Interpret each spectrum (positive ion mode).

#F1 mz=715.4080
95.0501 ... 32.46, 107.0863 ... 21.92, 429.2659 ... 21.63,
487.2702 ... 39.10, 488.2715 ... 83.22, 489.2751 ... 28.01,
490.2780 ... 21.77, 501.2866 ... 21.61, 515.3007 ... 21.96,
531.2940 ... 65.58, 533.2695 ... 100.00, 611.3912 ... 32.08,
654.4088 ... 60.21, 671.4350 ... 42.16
Fragments with one fitting formula: 107.0863 C8H11+. Elutes at 11.9 min.

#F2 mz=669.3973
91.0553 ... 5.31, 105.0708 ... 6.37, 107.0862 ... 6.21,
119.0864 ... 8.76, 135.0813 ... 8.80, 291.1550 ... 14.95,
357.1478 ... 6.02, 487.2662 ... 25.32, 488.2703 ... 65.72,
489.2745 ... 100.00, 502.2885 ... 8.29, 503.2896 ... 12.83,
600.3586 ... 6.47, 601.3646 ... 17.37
Fragments with one fitting formula: 107.0862 C8H11+. Elutes at 11.9 min.

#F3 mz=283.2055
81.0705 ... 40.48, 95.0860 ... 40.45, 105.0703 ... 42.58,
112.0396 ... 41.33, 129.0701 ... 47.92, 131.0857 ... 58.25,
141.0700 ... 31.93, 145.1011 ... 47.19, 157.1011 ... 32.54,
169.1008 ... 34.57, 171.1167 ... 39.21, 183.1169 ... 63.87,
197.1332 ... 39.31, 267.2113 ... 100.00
Fragments with one fitting formula: 171.1167 C13H15+, 169.1008 C13H13+, 157.1011 C12H13+, 145.1011 C11H13+, 141.0700 C11H9+, 131.0857 C10H11+, 129.0701 C10H9+, 105.0703 C8H9+, 95.0860 C7H11+, 81.0705 C6H9+. Elutes at 12.0 min.

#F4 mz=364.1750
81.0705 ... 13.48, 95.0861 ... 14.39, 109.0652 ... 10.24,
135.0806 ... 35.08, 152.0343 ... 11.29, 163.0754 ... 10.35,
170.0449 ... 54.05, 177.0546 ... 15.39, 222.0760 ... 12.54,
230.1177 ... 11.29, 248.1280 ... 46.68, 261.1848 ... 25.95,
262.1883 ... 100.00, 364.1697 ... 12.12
Likely formula C19H25NO6 ([M+H]+, ion C19H26NO6+). Elutes at 12.0 min.
Peak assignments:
261.1848 C17H25O2+
248.1280 C14H18NO3+
230.1177 C14H16NO2+
222.0760 C11H12NO4+
177.0546 C10H9O3+
170.0449 C7H8NO4+
163.0754 C10H11O2+
152.0343 C7H6NO3+
135.0806 C9H11O+
109.0652 C7H9O+
95.0861 C7H11+
81.0705 C6H9+

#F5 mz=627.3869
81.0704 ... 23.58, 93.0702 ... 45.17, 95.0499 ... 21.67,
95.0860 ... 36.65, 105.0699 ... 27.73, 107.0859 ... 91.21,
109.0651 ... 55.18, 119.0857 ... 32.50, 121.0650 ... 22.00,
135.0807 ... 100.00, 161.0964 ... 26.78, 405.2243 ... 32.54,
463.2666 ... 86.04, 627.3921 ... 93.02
Fragments with one fitting formula: 135.0807 C9H11O+, 121.0650 C8H9O+, 119.0857 C9H11+, 109.0651 C7H9O+, 107.0859 C8H11+, 105.0699 C8H9+, 95.0860 C7H11+, 95.0499 C6H7O+, 93.0702 C7H9+, 81.0704 C6H9+. Tentative formulas, best first: C30H60O11P+ (score 0.31, explains 96%); C35H56NaO8+ (score 0.13, explains 96%). Elutes at 12.0 min.

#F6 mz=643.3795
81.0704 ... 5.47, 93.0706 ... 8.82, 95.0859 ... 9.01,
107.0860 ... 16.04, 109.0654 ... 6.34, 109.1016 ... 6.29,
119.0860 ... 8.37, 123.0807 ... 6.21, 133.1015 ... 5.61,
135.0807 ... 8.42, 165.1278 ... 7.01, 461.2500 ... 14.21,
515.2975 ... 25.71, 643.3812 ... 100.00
Fragments with one fitting formula: 165.1278 C11H17O+, 135.0807 C9H11O+, 133.1015 C10H13+, 123.0807 C8H11O+, 119.0860 C9H11+, 109.1016 C8H13+, 109.0654 C7H9O+, 107.0860 C8H11+, 95.0859 C7H11+, 93.0706 C7H9+, 81.0704 C6H9+. Tentative formulas, best first: C32H55N2O11+ (score 0.39, explains 100%). Elutes at 12.1 min.

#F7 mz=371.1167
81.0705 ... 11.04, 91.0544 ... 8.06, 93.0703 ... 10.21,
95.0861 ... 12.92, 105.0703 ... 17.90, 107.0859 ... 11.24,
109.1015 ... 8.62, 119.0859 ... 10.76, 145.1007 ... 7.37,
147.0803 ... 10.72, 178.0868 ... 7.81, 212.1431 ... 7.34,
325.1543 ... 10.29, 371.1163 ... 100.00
Fragments with one fitting formula: 147.0803 C10H11O+, 119.0859 C9H11+, 109.1015 C8H13+, 107.0859 C8H11+, 105.0703 C8H9+, 95.0861 C7H11+, 93.0703 C7H9+, 91.0544 C7H7+, 81.0705 C6H9+. Often a marker: 91.0544 (benzyl or tropylium); isomers are possible. Elutes at 12.1 min.

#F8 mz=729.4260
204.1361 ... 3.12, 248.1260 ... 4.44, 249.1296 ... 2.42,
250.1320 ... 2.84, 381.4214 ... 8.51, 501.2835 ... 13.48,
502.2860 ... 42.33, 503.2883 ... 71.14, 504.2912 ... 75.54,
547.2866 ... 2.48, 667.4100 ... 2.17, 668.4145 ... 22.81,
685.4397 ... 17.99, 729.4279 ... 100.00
Best ion formula, uncertain: C38H62N2NaO10+. Elutes at 12.1 min.
Peak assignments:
729.4279 precursor
685.4397 C37H62N2NaO8+ loss of CO2
668.4145 C37H59NNaO8+ loss of CH3NO2
503.2883 C28H41NO7+•
501.2835 C27H42NaO7+
381.4214 C25H53N2+
248.1260 C12H19NNaO3+
204.1361 C11H19NNaO+

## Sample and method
Instrument: Q Exactive
Run type: medium control
Medium: modified maltose-yeast extract-malt extract agar
Data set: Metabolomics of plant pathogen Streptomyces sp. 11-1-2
